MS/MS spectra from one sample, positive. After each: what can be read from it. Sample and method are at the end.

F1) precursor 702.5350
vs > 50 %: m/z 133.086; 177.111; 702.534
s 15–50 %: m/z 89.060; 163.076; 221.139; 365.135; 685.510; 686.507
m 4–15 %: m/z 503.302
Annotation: Likely formula C35H72O12 ([M+NH4]+, ion C35H76NO12+). tR 444 s.
Peaks:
m/z 89.060 C4H9O2+
m/z 133.086 C6H13O3+
m/z 163.076 C10H11O2+
m/z 177.111 C8H17O4+
m/z 221.139 C10H21O5+
m/z 685.510 C35H73O12+ (loss of NH3)
m/z 702.534 C35H76NO12+ precursor
Chance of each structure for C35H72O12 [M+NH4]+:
CCCCCCCCCCCCCOCCOCCOCCOCCOCCOCCOCCOCCOCCOCCOCCO, p=32%
CC(C)CCCCCCCCCCOCCOCCOCCOCCOCCOCCOCCOCCOCCOCCOCCO, p=4%
something else, p=64%

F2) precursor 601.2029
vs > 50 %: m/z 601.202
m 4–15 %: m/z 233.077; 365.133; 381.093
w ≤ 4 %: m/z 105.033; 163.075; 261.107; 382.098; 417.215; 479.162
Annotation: Ion formula probably C32H34NaO10+. This ion alone may not settle the call. tR 446 s.
Peaks:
m/z 105.033 C7H5O+
m/z 163.075 C10H11O2+
m/z 233.077 C11H14NaO4+
m/z 365.133 C29H17+
m/z 381.093 C19H18NaO7+
m/z 601.202 C32H34NaO10+ precursor

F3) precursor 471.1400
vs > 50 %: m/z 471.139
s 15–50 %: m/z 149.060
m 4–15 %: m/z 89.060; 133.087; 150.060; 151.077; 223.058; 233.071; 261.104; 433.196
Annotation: Ion formula probably C23H28KO8+. This scan alone may not settle the call. tR 442 s.

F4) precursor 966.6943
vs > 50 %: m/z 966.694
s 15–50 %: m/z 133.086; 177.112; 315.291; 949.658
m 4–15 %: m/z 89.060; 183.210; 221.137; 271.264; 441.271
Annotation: Fragments with one fitting formula: 133.086 C6H13O3+. Possible markers: 133.086 (polyethylene glycol unit). No confident formula. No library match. tR 446 s.

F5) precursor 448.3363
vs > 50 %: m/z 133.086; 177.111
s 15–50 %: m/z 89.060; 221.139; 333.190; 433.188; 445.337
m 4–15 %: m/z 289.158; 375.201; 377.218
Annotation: Fragments with one fitting formula: 133.086 C6H13O3+, 89.060 C4H9O2+. Possible markers: 133.086 (polyethylene glycol unit), 89.060 (polyethylene glycol unit). No confident formula. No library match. tR 447 s.

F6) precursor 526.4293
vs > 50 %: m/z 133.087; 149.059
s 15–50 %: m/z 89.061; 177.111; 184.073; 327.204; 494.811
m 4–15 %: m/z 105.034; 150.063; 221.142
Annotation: No confident formula. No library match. tR 445 s.

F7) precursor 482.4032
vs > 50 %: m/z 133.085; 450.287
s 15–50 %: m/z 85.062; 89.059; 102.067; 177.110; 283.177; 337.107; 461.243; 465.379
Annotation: The ion is C25H56NO7+. This scan alone may not settle the call. Some main peaks are unassigned, so the spectrum may be mixed. tR 447 s.

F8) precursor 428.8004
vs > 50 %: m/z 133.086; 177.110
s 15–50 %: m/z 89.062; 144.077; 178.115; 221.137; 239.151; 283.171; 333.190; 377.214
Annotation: Fragments with one fitting formula: 133.086 C6H13O3+. Possible markers: 133.086 (polyethylene glycol unit). No confident formula. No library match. tR 448 s.

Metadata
Organism or sample type: Homo sapiens
MS platform: maXis
Study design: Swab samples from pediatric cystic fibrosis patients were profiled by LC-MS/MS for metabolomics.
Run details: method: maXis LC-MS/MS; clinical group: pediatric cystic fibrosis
Dataset: Pediatric CF samples
